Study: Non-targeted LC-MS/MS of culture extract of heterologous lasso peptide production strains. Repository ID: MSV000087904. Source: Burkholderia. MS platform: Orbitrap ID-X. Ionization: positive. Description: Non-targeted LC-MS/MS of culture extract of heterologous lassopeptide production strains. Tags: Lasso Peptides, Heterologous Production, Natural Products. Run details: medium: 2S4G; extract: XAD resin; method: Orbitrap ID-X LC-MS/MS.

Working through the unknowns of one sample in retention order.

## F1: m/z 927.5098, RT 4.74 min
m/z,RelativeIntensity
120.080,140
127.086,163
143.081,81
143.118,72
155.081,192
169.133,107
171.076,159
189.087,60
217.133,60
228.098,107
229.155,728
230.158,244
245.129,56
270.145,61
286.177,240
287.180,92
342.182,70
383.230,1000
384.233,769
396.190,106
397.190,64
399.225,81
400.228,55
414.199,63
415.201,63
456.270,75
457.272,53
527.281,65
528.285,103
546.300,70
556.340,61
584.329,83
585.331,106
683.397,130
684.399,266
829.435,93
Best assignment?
Fragments with one fitting formula: 171.076 C7H11N2O3+, 143.081 C6H11N2O2+, 120.080 C8H10N+. No formula scored well. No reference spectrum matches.

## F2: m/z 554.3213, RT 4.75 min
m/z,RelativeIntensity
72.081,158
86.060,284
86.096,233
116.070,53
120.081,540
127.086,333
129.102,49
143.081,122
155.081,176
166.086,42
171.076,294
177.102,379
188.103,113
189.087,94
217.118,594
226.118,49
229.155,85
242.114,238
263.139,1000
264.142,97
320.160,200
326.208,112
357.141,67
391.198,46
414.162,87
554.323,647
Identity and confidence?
Fragments with one fitting formula: 171.076 C7H11N2O3+, 120.081 C8H10N+, 86.096 C5H12N+, 86.060 C4H8NO+, 72.081 C4H10N+. Often a marker: 120.081 (phenylalanine immonium), 86.096 (leucine or isoleucine immonium); isomers are possible. No formula scored well. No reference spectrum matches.

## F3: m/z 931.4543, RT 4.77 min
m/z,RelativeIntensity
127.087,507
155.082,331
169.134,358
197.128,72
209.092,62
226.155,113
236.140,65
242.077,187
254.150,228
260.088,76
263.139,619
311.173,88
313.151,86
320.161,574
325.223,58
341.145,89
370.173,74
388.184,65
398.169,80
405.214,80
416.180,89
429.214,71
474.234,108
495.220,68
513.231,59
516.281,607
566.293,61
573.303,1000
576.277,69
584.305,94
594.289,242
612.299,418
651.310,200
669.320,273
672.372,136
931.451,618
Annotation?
Tentative composition C45H64N8NaO12+. Another ion of the same compound would help confirm this. Confidence 0.74.
